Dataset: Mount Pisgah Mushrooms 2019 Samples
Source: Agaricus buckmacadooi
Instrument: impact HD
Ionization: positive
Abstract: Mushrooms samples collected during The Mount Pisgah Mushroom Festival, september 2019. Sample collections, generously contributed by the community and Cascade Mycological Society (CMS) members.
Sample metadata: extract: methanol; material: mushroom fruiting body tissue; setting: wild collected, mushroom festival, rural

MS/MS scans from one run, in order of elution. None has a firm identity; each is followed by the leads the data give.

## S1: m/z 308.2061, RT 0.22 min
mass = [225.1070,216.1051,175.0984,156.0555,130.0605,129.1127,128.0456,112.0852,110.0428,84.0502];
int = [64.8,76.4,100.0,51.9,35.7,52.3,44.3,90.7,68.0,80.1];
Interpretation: Low-mass fragments fit 129.1127 C5H13N4+. No formula scored well. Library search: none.

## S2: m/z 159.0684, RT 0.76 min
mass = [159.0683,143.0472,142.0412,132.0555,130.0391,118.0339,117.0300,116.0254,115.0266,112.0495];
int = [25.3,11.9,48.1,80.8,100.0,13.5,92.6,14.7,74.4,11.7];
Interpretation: Losses from the precursor: NH3 to 142.0412. No formula scored well. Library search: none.

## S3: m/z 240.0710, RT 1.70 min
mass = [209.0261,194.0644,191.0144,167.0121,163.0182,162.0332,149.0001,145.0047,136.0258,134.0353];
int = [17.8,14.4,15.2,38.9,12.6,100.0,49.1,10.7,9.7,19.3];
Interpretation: Likely calcium adduct ion: CaC10H17N2Cl+.

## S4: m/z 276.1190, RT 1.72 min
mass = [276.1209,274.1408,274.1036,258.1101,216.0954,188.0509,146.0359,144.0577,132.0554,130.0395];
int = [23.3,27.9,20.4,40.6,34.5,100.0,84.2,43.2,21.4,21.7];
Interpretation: No formula scored well. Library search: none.

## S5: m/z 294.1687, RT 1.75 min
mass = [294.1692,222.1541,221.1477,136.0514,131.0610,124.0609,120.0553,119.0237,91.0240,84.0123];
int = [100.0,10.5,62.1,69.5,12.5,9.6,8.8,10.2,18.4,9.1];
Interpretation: Low-mass fragments fit 120.0553 C6H6N3+. No formula scored well. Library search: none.

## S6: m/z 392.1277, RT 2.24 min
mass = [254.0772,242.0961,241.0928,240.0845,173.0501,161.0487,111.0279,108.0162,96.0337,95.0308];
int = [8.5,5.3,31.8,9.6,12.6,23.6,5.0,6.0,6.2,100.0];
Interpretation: Tentative formulas, best first: C16H21F3N3O3S+, score 0.21. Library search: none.

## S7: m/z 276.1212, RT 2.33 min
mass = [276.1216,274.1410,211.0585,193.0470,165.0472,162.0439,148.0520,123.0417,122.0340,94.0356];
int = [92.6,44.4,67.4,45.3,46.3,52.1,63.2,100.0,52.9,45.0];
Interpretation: No formula scored well. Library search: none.

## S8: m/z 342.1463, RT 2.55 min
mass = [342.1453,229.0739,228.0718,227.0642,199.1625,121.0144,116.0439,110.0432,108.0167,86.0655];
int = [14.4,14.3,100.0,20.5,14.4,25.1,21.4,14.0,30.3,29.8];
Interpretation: No formula scored well. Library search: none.

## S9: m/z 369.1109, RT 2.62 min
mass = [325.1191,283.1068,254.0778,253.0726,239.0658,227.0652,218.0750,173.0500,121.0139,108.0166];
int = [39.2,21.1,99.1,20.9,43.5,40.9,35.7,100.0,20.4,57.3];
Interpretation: Losses from the precursor: CO2 to 325.1191. No formula scored well. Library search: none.

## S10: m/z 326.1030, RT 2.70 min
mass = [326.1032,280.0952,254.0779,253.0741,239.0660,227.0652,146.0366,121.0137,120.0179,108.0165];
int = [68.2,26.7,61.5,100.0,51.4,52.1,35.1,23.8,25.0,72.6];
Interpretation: Ion formula probably C18H16NO5+. Some main peaks are unassigned, so the spectrum may be mixed.

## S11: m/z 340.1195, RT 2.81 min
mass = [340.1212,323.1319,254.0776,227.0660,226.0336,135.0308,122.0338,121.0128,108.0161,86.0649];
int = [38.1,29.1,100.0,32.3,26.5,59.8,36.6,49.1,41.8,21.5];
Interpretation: Ion formula probably C19H18NO5+. Some main peaks are unassigned, so the spectrum may be mixed.

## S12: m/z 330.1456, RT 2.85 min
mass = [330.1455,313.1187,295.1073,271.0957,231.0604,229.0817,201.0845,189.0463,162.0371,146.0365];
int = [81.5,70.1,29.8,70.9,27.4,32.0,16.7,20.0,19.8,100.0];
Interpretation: Ion formula probably C17H20N3O4+.
Assigned peaks: 146.0365 = C9H6O2+•; 271.0957 = C16H15O4+ (CH5N3 lost); 295.1073 = C17H15N2O3+ (H2O + NH3 lost); 313.1187 = C17H17N2O4+ (NH3 lost); 330.1455 = C17H20N3O4+ precursor

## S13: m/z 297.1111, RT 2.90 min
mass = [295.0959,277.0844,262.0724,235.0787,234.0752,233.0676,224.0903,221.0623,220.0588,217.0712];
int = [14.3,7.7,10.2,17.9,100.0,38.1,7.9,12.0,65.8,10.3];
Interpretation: Losses from the precursor: H2O + NH3 to 262.0724. Tentative formulas, best first: C12H18N4O3P+, score 0.08. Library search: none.

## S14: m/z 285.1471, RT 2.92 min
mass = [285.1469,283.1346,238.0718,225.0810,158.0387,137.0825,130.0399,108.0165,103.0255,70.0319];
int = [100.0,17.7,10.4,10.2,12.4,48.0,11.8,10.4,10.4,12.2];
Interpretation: Low-mass fragments fit 130.0399 C7H4N3+. No formula scored well. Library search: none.

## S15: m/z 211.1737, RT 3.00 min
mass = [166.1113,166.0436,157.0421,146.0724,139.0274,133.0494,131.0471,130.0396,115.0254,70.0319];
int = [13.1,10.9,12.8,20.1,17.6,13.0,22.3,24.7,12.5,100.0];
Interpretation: No formula scored well. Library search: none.

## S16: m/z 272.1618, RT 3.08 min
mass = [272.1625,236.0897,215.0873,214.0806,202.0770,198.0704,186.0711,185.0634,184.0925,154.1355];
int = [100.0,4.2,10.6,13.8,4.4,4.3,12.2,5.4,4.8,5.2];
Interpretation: No formula scored well. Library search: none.

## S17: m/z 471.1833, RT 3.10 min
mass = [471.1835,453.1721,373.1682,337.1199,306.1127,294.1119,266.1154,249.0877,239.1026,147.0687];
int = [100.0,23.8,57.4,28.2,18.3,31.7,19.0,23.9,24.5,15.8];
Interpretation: Reads as metal adduct ion.

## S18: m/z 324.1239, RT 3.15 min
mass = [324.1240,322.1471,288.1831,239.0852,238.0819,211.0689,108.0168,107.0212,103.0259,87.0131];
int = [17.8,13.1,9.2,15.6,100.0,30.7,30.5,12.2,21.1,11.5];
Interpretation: Ion formula probably C19H18NO4+. Some main peaks are unassigned, so the spectrum may be mixed.

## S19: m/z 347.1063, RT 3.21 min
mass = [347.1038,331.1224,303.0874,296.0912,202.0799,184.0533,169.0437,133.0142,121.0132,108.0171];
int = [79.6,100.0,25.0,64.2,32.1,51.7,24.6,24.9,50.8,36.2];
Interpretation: No formula scored well. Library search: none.

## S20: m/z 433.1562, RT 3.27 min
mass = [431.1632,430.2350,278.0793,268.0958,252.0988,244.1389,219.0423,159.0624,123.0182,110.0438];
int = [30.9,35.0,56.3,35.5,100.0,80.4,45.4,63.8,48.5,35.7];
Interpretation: Low-mass fragments fit 123.0182 C5H3N2O2+. No formula scored well. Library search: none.

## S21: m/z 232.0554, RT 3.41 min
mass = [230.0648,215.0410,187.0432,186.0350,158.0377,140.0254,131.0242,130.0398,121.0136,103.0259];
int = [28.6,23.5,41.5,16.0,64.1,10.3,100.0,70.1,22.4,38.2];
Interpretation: Low-mass fragments fit 130.0398 C7H4N3+. Tentative formulas, best first: C11H10N3OS+, score 0.22. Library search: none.

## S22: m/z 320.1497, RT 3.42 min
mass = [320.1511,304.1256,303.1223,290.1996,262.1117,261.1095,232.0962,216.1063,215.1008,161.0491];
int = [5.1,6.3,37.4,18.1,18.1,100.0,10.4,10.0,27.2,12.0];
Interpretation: Ion formula probably C17H22NO5+. Some main peaks are unassigned, so the spectrum may be mixed.

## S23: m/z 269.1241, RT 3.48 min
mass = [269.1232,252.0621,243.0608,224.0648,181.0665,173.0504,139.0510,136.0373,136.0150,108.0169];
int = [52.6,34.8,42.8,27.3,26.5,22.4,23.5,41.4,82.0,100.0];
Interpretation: Losses from the precursor: C2H7N to 224.0648. No formula scored well. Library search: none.

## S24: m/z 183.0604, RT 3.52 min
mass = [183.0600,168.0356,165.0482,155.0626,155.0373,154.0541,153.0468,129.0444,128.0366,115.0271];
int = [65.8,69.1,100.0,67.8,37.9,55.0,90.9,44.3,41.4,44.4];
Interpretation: No formula scored well. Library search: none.

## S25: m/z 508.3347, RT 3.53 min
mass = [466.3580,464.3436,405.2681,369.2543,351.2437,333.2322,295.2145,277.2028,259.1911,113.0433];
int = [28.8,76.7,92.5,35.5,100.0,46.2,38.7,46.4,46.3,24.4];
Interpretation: Losses from the precursor: CO2 to 464.3436. No formula scored well. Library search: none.

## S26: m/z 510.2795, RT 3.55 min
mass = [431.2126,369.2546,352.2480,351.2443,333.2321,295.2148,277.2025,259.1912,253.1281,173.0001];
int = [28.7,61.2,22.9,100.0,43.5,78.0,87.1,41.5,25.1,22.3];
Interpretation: No formula scored well. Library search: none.

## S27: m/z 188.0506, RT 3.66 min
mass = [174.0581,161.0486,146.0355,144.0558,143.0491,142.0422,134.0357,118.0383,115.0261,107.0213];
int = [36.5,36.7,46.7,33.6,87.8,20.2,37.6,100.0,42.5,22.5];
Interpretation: No formula scored well. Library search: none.

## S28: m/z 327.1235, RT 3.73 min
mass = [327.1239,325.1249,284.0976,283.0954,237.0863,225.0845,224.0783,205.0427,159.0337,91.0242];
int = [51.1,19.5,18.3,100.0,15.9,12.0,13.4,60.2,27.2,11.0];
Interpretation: Ion formula probably C19H19O5+. Some main peaks are unassigned, so the spectrum may be mixed.

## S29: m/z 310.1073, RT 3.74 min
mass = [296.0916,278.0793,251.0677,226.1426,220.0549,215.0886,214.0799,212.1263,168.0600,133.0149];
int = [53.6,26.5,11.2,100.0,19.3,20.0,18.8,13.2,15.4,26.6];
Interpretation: Losses from the precursor: CH4O to 278.0793. No formula scored well. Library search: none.

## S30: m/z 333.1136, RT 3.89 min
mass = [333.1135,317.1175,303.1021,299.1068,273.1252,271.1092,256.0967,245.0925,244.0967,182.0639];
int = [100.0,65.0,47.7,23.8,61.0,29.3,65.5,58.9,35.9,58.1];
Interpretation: Losses from the precursor: CH2O to 303.1021. No formula scored well. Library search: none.

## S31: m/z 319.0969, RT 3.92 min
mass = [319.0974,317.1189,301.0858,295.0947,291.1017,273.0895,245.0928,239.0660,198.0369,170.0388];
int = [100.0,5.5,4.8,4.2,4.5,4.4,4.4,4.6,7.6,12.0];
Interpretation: Losses from the precursor: H2O to 301.0858, CO to 291.1017, CH2O2 to 273.0895. No formula scored well. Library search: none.

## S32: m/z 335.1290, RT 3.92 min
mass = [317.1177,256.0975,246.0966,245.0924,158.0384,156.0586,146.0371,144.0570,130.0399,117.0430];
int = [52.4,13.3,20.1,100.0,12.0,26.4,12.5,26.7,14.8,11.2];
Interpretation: Losses from the precursor: H2O to 317.1177. Low-mass fragments fit 130.0399 C7H4N3+. No formula scored well. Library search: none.

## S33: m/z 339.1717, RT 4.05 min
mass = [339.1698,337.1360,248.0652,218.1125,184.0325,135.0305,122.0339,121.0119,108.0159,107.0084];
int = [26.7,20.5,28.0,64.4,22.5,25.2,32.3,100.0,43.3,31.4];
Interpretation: No formula scored well. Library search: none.

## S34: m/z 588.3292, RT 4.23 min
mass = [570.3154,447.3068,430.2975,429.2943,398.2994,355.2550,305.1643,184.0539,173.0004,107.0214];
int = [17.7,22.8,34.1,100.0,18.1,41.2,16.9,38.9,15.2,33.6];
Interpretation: Losses from the precursor: H2O to 570.3154, C2H8NO4P to 447.3068. No formula scored well. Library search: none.
